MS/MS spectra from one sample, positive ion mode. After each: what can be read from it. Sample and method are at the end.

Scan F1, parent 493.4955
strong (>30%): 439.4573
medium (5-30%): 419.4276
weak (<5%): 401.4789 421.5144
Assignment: Ion formula probably C33H65O2+. Another ion of the same compound would help confirm this. Elutes at 64.8 min.

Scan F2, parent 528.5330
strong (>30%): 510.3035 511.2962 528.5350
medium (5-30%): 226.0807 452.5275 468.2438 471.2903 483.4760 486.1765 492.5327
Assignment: Ion formula probably C33H70NO3+. This scan alone may not settle the call. Elutes at 64.8 min.

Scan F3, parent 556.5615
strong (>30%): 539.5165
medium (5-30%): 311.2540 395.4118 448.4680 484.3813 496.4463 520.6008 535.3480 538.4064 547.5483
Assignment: Ion formula probably C35H74NO3+. This scan alone may not settle the call. Much of the strong signal is not assigned to this ion. Elutes at 64.8 min.

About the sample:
Organism or sample type: Mus musculus
Acquired on: LTQ Orbitrap Velos
Study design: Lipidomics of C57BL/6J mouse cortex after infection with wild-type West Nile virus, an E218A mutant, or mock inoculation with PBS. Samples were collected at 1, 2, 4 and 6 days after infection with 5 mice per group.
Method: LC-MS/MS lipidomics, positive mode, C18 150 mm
Extract: MPLEx chloroform/methanol, lipid phase
Treatment: wild-type West Nile virus
Material: brain cortex
Time: 1 days
Strain: C57BL/6J
Dataset: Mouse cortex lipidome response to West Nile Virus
Tags: omics, lipidomics, WNV
